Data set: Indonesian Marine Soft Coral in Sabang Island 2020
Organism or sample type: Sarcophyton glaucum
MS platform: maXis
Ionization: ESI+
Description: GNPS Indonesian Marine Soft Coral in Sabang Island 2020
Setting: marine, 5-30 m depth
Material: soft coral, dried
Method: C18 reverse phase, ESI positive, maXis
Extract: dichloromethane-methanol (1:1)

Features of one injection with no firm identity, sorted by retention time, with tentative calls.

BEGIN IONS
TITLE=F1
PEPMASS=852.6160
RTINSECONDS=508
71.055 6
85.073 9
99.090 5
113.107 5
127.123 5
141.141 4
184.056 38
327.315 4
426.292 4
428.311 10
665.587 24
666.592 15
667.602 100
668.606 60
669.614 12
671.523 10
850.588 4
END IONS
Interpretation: Ion formula probably C48H87NO9P+.

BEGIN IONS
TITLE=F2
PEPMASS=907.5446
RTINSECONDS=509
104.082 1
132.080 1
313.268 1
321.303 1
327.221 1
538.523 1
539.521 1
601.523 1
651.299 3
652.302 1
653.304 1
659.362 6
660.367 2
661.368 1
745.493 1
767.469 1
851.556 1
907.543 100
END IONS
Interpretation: Fragments with one fitting formula: 132.080 C9H10N+, 104.082 C3H10N3O+.

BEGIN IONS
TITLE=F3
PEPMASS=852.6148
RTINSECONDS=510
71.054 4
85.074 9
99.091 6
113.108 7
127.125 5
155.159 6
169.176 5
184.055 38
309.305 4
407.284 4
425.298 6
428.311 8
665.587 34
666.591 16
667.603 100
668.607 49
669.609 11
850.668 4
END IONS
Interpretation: Ion formula probably C48H87NO9P+.

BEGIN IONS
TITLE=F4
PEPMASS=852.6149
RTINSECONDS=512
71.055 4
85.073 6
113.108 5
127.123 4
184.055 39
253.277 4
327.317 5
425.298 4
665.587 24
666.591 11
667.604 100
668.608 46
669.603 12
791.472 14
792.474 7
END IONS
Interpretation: Ion formula probably C48H87NO9P+.

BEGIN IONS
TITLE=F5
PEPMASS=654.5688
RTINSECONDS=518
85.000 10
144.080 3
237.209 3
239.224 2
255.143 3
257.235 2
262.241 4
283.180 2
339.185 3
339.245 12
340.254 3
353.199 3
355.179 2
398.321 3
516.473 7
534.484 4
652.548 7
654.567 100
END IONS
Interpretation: Fragments with one fitting formula: 144.080 C10H10N+.

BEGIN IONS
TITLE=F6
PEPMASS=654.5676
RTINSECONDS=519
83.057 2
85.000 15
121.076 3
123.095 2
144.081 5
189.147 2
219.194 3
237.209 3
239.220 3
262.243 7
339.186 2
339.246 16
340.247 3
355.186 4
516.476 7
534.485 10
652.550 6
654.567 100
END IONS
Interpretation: Fragments with one fitting formula: 144.081 C10H10N+, 121.076 C7H9N2+.

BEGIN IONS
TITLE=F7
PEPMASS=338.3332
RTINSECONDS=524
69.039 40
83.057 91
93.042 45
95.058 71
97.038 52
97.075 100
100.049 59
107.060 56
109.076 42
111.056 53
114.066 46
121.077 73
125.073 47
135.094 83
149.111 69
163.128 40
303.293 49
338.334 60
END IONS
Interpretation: Fragments with one fitting formula: 114.066 C4H8N3O+, 111.056 C5H7N2O+, 109.076 C6H9N2+.

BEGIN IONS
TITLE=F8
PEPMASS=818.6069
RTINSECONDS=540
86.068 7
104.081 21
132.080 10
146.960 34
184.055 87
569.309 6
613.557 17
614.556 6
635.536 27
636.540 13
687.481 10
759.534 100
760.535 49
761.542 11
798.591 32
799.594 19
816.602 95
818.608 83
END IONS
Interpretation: Mass differences fit C3H9N to 759.534. Fragments with one fitting formula: 132.080 C9H10N+, 104.081 C3H10N3O+.

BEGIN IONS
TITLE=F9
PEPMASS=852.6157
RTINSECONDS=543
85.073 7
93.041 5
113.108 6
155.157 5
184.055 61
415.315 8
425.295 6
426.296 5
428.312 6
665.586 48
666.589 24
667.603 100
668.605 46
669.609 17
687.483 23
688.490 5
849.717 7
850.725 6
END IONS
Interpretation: Fragment formulas: 688.490 C37H71NO8P+, 667.603 C45H79O3+. Ion formula probably C48H87NO9P+.

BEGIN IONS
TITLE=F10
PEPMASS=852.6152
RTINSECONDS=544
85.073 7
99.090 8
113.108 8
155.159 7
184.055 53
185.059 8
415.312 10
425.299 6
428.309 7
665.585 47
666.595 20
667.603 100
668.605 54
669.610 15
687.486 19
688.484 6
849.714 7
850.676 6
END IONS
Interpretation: Peaks explained: 667.603 C45H79O3+, 666.595 C41H81NO3P+. Ion formula probably C48H87NO9P+.

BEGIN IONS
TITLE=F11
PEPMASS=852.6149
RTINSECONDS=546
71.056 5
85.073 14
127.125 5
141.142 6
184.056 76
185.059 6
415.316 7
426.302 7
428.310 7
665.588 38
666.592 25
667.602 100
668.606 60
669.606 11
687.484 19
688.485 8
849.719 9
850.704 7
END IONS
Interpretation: Ion formula probably C48H87NO9P+.

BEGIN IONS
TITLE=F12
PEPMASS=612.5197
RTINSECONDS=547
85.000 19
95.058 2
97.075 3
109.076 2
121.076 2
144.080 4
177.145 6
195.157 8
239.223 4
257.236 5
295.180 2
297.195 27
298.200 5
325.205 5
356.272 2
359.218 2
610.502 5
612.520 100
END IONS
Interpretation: Fragments with one fitting formula: 121.076 C7H9N2+, 109.076 C6H9N2+.

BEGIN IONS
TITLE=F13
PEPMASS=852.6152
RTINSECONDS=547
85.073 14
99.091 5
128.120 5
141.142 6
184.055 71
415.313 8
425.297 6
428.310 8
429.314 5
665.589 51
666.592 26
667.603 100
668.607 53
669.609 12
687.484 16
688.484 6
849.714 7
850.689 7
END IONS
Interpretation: Main product ions: 667.603 C45H79O3+, 665.589 C45H77O3+. Ion formula probably C48H87NO9P+.

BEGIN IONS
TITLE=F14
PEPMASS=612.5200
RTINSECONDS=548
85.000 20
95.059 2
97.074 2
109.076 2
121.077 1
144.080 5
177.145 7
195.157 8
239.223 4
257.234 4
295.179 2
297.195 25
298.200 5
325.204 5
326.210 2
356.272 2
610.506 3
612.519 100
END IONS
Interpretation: Fragments with one fitting formula: 109.076 C6H9N2+.

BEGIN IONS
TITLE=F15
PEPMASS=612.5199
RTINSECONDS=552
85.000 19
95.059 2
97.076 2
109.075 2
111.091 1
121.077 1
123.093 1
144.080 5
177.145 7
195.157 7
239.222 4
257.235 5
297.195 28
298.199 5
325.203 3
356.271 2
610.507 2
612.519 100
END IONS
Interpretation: Fragments with one fitting formula: 144.080 C10H10N+, 97.076 C5H9N2+.
